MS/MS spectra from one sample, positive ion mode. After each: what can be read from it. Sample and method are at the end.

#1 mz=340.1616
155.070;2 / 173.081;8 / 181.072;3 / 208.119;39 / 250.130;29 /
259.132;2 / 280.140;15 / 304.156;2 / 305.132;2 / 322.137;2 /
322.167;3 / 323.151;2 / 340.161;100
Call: Neutral losses: C2H4O2 to 280.140, C5H8O4 to 208.119. Low-mass fragments fit 173.081 C8H13O4+, 155.070 C8H11O3+. No formula scored well. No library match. Eluted at 4.3 min.

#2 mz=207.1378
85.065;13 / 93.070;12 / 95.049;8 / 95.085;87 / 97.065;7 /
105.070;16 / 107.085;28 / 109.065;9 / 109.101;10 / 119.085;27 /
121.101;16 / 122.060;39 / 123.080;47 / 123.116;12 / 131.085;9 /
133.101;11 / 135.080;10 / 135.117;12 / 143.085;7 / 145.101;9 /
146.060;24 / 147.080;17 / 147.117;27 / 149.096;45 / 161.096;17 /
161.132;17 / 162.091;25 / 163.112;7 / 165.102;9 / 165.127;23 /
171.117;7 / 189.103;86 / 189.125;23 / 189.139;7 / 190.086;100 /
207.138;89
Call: Neutral losses: C2H2O to 165.127, CH2O2 to 161.132, C2H6O to 161.096, C2H4O2 to 147.117. Fragments: 149.096 C10H13O+, 147.117 C11H15+, 123.080 C8H11O+, 119.085 C9H11+, 107.085 C8H11+, 95.085 C7H11+. Ion formula C13H19O2+; adduct and structure open. Eluted at 4.3 min.

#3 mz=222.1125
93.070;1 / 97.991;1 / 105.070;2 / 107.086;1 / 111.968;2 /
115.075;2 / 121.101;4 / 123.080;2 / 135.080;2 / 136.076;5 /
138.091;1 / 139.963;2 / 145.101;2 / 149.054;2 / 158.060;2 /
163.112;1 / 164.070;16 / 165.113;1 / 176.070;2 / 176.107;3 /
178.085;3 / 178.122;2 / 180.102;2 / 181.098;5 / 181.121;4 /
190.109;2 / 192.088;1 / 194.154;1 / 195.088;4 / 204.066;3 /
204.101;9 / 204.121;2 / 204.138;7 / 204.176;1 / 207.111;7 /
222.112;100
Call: Neutral losses: H2O to 204.101, C2H2O to 180.102, CO2 to 178.122, CH2O2 to 176.107. Peaks explained: 204.101 C12H14NO2+, 164.070 C9H10NO2+. C12H16NO3+; most likely C12H15NO3 as [M+H]+. No structure assigned. Eluted at 4.6 min.

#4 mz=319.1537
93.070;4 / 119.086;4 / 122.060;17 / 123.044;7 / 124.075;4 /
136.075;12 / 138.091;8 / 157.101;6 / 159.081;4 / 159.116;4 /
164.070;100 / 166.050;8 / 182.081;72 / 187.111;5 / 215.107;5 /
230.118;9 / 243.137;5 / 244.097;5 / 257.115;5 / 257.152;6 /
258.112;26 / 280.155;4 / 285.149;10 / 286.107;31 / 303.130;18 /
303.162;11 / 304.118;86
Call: Reads as calcium adduct ion (CaC13H26N3O2Na+). Eluted at 4.4 min.

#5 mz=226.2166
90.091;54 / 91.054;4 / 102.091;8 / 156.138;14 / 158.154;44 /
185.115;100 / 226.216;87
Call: Neutral losses: C5H8 to 158.154. Assigned ions: 158.154 C9H20NO+, 156.138 C9H18NO+, 102.091 C5H12NO+, 90.091 C4H12NO+. C14H28NO+; most likely C14H27NO as [M+H]+. No structure assigned. Eluted at 4.9 min.

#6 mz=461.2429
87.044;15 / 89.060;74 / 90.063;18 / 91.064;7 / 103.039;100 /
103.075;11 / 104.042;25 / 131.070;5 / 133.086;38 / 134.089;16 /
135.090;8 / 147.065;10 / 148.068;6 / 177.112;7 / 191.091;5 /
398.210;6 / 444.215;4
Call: Low-mass fragments fit 133.086 C6H13O3+, 103.039 C4H7O3+, 89.060 C4H9O2+. Possible markers: 133.086 (polyethylene glycol unit), 89.060 (polyethylene glycol unit). Candidate ion formulas, none certain: C20H37N4O6S+ 0.15. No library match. Eluted at 4.1 min.

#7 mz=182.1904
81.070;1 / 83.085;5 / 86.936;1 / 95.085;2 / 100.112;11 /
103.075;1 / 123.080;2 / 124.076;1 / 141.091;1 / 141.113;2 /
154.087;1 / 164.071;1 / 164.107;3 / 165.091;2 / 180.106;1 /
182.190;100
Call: Best ion formula, uncertain: C12H24N+. The call may need more than this one scan. Eluted at 4.8 min.

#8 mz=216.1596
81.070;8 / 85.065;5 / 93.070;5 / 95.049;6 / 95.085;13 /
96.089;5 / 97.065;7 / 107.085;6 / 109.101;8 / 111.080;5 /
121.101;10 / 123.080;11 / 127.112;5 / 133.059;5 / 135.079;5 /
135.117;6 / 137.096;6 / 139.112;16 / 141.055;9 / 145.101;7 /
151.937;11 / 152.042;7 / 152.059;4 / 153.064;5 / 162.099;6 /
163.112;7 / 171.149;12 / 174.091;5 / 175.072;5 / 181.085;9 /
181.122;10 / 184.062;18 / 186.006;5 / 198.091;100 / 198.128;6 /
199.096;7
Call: Neutral losses: H2O + NH3 to 181.122. Assigned ions: 181.122 C11H17O2+, 139.112 C9H15O+, 123.080 C8H11O+, 95.085 C7H11+. Best ion formula, uncertain: C11H22NO3+. Eluted at 4.2 min.

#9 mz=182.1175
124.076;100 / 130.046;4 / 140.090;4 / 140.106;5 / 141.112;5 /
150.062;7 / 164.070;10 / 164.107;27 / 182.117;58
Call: Neutral losses: H2O to 164.107. Fragments: 164.107 C10H14NO+, 140.106 C8H14NO+, 124.076 C7H10NO+. C10H16NO2+; most likely C10H15NO2 as [M+H]+. No structure assigned. Eluted at 4.5 min.

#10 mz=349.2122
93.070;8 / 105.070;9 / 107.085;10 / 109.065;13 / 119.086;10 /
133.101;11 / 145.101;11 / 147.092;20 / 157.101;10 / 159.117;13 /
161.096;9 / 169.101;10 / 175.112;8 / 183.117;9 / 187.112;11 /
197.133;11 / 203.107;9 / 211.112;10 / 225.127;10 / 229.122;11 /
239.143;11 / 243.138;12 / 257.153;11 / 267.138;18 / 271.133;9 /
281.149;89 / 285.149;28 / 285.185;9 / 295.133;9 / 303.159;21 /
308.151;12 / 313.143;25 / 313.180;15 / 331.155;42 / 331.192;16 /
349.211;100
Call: Neutral losses: C5H8 to 281.149. Main product ions: 303.159 C18H23O4+, 285.149 C18H21O3+, 281.149 C14H21N2O4+, 267.138 C18H19O2+, 159.117 C12H15+, 147.092 C9H11N2+. Best ion formula, uncertain: C19H29N2O4+. Eluted at 5.4 min.

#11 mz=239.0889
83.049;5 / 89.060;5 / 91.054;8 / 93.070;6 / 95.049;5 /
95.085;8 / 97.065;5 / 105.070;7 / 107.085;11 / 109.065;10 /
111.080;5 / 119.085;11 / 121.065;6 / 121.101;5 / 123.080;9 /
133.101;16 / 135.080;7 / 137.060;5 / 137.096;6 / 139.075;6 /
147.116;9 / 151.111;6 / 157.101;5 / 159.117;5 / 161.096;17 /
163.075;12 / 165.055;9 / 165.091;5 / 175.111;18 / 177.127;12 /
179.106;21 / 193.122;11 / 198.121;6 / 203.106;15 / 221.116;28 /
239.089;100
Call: Ion formula C10H16NaO5+; adduct and structure open. This ion alone may not settle the call. Eluted at 4.6 min.

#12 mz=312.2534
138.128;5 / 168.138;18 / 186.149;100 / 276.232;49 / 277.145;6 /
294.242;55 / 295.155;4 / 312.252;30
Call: Neutral losses: H2O to 294.242, 2 H2O to 276.232. Fragments: 294.242 C18H32NO2+, 276.232 C18H30NO+, 186.149 C10H20NO2+, 168.138 C10H18NO+. C18H34NO3+; most likely C18H33NO3 as [M+H]+. No structure assigned. Eluted at 5.0 min.

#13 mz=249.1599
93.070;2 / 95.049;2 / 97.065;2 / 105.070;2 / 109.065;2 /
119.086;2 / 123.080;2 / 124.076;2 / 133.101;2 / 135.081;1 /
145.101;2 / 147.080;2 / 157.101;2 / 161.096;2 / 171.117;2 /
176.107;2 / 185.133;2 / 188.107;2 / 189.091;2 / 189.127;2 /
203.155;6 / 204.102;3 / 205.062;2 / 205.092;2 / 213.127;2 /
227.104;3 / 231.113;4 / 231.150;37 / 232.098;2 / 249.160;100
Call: Neutral losses: H2O to 231.150, CH2O2 to 203.155. Peaks explained: 204.102 C12H14NO2+, 119.086 C9H11+, 105.070 C8H9+, 95.049 C6H7O+. Ion formula C14H21N2O2+; adduct and structure open. Eluted at 4.1 min.

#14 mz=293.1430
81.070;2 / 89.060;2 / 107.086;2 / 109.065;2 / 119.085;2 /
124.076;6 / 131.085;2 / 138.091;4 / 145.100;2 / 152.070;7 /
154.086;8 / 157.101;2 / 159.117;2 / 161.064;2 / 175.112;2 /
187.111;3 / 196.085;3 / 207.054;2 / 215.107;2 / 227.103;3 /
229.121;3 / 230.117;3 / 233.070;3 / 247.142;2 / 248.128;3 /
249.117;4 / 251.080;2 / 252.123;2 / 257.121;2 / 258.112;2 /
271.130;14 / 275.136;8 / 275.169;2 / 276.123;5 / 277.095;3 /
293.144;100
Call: Neutral losses: 2 H2O to 257.121. Low-mass fragments fit 159.117 C12H15+, 138.091 C8H12NO+, 124.076 C7H10NO+. No formula scored well. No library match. Eluted at 4.4 min.

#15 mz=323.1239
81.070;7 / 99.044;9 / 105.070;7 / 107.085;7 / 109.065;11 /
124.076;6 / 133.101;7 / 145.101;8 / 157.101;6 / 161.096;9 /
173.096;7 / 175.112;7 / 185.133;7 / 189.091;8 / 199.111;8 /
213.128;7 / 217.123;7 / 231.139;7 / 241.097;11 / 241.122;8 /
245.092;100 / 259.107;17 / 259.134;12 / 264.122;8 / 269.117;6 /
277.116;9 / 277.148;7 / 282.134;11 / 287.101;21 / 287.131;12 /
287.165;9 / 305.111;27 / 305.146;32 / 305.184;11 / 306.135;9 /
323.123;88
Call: Neutral losses: 2 H2O to 287.101, CH2O2 + H2O to 259.107. Fragments: 287.101 C15H15N2O4+, 259.107 C14H15N2O3+, 245.092 C13H13N2O3+. Best ion formula, uncertain: C15H19N2O6+. Eluted at 4.0 min.

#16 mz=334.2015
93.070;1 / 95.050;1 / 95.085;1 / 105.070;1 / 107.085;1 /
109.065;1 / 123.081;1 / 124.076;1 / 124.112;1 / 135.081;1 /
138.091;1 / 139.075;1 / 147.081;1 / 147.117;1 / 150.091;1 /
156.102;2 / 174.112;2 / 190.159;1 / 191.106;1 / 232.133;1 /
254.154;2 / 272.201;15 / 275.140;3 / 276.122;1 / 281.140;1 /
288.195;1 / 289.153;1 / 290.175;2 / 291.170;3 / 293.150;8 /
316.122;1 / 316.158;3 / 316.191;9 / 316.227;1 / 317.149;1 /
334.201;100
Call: Neutral losses: H2O to 316.191. Peaks explained: 316.191 C19H26NO3+, 290.175 C17H24NO3+, 272.201 C18H26NO+, 254.154 C17H20NO+, 174.112 C8H16NO3+, 156.102 C8H14NO2+. C19H28NO4+; most likely C19H27NO4 as [M+H]+. No structure assigned. Eluted at 4.1 min.

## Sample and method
Source given for the study: environmental samples
MS platform: Q Exactive
Preparation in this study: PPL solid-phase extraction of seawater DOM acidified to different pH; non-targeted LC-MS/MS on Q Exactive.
This injection: setting: coastal pier, seawater; material: seawater dissolved organic matter; extract: PPL solid-phase extraction at pH 6; treatment: sample pH 6 before extraction
Study: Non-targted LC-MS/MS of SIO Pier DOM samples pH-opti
